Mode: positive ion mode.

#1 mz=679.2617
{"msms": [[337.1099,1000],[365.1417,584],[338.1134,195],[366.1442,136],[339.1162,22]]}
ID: Formula candidates: C33H43O15+, score 0.35. Retention time: 397 s.

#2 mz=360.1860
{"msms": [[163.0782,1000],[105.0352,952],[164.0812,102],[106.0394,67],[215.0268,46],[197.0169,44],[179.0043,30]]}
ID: No confident match or formula. Retention time: 411 s.

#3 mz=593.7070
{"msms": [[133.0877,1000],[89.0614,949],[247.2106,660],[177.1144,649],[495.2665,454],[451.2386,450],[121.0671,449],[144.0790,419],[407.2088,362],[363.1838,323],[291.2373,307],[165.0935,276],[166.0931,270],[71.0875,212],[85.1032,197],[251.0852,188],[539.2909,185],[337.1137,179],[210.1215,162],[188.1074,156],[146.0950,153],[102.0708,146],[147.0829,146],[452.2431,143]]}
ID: Small ions: 89.0614 C4H9O2+, 85.1032 C6H13+, 71.0875 C5H11+. Retention time: 413 s.

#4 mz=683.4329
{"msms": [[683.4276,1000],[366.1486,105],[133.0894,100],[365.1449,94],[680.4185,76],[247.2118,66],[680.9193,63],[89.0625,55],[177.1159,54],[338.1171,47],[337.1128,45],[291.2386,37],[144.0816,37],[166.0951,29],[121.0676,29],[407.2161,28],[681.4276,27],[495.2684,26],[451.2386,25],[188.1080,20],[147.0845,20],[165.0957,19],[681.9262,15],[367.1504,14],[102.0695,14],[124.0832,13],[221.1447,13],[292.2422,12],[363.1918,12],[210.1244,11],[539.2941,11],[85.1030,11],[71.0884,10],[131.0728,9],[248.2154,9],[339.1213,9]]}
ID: Best ion formula, uncertain: C35H64NaO11+. This scan alone may not settle the call. Retention time: 418 s.

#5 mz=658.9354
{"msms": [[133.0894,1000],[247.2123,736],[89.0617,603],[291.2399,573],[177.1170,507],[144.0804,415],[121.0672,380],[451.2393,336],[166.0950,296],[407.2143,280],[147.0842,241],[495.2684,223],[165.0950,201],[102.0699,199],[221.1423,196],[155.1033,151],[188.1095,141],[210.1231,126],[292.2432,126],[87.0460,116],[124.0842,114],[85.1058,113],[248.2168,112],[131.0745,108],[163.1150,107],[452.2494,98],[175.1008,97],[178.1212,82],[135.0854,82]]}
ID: Small ions: 89.0617 C4H9O2+, 87.0460 C4H7O2+. Retention time: 419 s.

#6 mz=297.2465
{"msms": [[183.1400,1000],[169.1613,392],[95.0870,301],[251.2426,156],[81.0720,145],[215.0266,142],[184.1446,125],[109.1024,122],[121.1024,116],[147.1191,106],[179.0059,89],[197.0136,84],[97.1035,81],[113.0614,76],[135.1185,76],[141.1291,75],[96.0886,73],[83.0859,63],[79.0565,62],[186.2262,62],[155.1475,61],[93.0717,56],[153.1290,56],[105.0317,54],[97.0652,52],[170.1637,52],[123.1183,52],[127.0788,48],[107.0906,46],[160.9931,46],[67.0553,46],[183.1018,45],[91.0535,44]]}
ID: Best ion formula, uncertain: C18H33O3+. Estimated probability 0.90. Retention time: 424 s.
Peaks:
  183.1400 C11H19O2+
  183.1018 C10H15O3+
  153.1290 C10H17O+
  141.1291 C9H17O+
  135.1185 C10H15+
  123.1183 C9H15+
  121.1024 C9H13+
  113.0614 C6H9O2+
  109.1024 C8H13+
  97.0652 C6H9O+
  95.0870 C7H11+
  93.0717 C7H9+
  91.0535 C7H7+
  83.0859 C6H11+
  67.0553 C5H7+

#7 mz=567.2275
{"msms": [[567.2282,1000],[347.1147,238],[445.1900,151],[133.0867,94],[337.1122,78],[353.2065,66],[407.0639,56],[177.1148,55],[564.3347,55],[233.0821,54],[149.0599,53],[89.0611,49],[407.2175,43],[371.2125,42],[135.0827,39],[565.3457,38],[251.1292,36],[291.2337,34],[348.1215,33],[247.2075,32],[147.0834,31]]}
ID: Best ion formula, uncertain: C29H36NaO10+. This scan alone may not settle the call. Estimated probability 0.86. Retention time: 425 s.
Peaks:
  445.1900 C24H29O8+
  407.2175 C24H32NaO4+
  353.2065 C21H30NaO3+
  291.2337 C19H31O2+
  251.1292 C14H19O4+
  247.2075 C17H27O+
  233.0821 C13H13O4+
  149.0599 C9H9O2+
  133.0867 C6H13O3+
  89.0611 C4H9O2+
Chance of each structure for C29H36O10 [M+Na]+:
  10-Deacetylbaccatin III, CC(=O)OC12COC1CC(O)C1(C)C(=O)C(O)C3=C(C)C(O)CC(O)(C(OC(=O)c4ccccc4)C21)C3(C)C (0.42)
  C=C(C)C12OC3(C)OC1C1C(O)C(C)(O)C(O)C4(O)C(O)C(C)=CC4C1(O3)C(C)C2OC(=O)c1ccccc1 (0.04)
  other (0.54)

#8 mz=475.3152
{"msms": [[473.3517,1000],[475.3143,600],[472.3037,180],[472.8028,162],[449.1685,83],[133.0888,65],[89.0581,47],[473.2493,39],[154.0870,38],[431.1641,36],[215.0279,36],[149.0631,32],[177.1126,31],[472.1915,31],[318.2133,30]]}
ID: Best ion formula, uncertain: C27H43N2O5+. The call may need more than this one scan. Some main peaks are unassigned, so the spectrum may be mixed. Retention time: 435 s.

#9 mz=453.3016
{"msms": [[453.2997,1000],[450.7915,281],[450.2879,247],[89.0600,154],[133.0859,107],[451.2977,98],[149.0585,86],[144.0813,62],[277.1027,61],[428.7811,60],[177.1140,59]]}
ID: Best ion formula, uncertain: C27H42NaO4+. Another ion of the same compound would help confirm this. Retention time: 436 s.

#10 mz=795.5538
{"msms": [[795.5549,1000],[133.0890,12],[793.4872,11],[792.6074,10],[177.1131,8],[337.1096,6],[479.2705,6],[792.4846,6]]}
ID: Best ion formula, uncertain: C39H80NaO14+. Another ion of the same compound would help confirm this. Retention time: 437 s.

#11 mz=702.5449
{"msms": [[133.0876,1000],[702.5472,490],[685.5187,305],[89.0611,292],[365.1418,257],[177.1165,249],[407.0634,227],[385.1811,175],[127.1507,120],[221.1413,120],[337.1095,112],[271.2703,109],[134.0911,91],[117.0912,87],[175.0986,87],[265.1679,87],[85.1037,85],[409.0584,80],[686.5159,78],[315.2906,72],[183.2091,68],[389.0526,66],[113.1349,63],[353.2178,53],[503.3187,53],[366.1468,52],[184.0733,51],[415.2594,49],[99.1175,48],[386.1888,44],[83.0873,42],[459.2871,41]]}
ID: Best ion formula, uncertain: C35H76NO12+. Estimated probability 0.63. Retention time: 438 s.
Peaks:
  685.5187 C35H73O12+
  415.2594 C18H39O10+
  353.2178 C16H33O8+
  315.2906 C19H39O3+
  183.2091 C13H27+
  175.0986 C8H15O4+
  133.0876 C6H13O3+
  117.0912 C6H13O2+
  99.1175 C7H15+
  89.0611 C4H9O2+
  83.0873 C6H11+

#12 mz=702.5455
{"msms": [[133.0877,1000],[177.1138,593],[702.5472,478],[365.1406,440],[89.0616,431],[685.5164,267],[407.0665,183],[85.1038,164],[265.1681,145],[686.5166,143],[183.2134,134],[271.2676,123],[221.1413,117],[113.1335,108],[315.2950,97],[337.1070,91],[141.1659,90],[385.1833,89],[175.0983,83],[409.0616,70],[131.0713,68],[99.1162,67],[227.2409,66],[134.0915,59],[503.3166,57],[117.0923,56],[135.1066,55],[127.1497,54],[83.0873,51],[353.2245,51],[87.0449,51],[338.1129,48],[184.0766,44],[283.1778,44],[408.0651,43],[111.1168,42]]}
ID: Best ion formula, uncertain: C35H76NO12+. This scan alone may not settle the call. Estimated probability 0.55. Retention time: 439 s.
Peaks:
  685.5164 C35H73O12+
  283.1778 C12H27O7+
  184.0766 C12H10NO+
  177.1138 C8H17O4+
  175.0983 C8H15O4+
  141.1659 C10H21+
  133.0877 C6H13O3+
  131.0713 C6H11O3+
  127.1497 C9H19+
  117.0923 C6H13O2+
  113.1335 C8H17+
  111.1168 C8H15+
  99.1162 C7H15+
  89.0616 C4H9O2+
  87.0449 C4H7O2+
  83.0873 C6H11+
Chance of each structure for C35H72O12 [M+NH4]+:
  CCCCCCCCCCCCCOCCOCCOCCOCCOCCOCCOCCOCCOCCOCCOCCO (0.15)
  CC(C)CCCCCCCCCCOCCOCCOCCOCCOCCOCCOCCOCCOCCOCCOCCO (0.03)
  other (0.82)

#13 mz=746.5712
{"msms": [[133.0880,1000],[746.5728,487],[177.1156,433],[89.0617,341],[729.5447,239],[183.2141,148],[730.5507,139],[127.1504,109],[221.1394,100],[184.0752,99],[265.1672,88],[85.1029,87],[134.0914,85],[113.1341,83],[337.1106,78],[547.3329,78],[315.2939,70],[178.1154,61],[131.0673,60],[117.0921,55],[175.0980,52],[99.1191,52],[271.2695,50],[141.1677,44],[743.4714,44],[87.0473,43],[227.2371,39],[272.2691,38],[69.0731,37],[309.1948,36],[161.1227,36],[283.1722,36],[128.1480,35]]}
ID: Best ion formula, uncertain: C37H80NO13+. This scan alone may not settle the call. Estimated probability 0.81. Retention time: 440 s.
Peaks:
  729.5447 C37H77O13+
  547.3329 C24H51O13+
  221.1394 C10H21O5+
  184.0752 C12H10NO+
  175.0980 C8H15O4+
  133.0880 C6H13O3+
  117.0921 C6H13O2+
  113.1341 C8H17+
  89.0617 C4H9O2+
  85.1029 C6H13+

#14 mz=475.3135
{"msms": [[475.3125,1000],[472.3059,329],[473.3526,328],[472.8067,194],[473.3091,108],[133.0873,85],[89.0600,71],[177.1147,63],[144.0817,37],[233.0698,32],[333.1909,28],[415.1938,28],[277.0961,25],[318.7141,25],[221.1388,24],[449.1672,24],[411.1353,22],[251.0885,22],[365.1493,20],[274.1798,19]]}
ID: Best ion formula, uncertain: C27H43N2O5+. The call may need more than this one scan. Retention time: 441 s.

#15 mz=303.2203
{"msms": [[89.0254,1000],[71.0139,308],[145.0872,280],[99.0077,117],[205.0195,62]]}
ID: Best ion formula, uncertain: C16H31O5+. This scan alone may not settle the call. Some main peaks are unassigned, so the spectrum may be mixed. Retention time: 446 s.

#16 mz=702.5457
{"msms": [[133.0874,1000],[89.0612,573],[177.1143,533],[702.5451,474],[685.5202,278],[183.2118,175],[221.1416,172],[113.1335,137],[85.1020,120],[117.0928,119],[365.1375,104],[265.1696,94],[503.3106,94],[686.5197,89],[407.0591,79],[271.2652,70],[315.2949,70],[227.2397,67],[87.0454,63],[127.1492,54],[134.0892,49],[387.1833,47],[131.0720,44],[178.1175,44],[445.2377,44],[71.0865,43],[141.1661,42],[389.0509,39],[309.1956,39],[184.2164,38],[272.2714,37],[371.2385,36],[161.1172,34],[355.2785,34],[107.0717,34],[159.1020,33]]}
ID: [M+NH4]+ of C35H72O12; a weak lead is CCCCCCCCCCCCCOCCOCCOCCOCCOCCOCCOCCOCCOCCOCCOCCO or something close to it. Class: Organooxygen compounds. Estimated probability 0.51. Retention time: 448 s.
Peaks:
  702.5451 C35H76NO12+ precursor
  503.3106 C22H47O12+
  271.2652 C17H35O2+
  227.2397 C15H31O+
  183.2118 C13H27+
  177.1143 C8H17O4+
  133.0874 C6H13O3+
  131.0720 C6H11O3+
  127.1492 C9H19+
  117.0928 C6H13O2+
  113.1335 C8H17+
  89.0612 C4H9O2+
  87.0454 C4H7O2+
  85.1020 C6H13+
  71.0865 C5H11+
Chance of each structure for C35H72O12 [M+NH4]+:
  CCCCCCCCCCCCCOCCOCCOCCOCCOCCOCCOCCOCCOCCOCCOCCO (0.41)
  CC(C)CCCCCCCCCCOCCOCCOCCOCCOCCOCCOCCOCCOCCOCCOCCO (0.07)
  other (0.52)

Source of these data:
Species: Homo sapiens
Instrument: maXis
Preparation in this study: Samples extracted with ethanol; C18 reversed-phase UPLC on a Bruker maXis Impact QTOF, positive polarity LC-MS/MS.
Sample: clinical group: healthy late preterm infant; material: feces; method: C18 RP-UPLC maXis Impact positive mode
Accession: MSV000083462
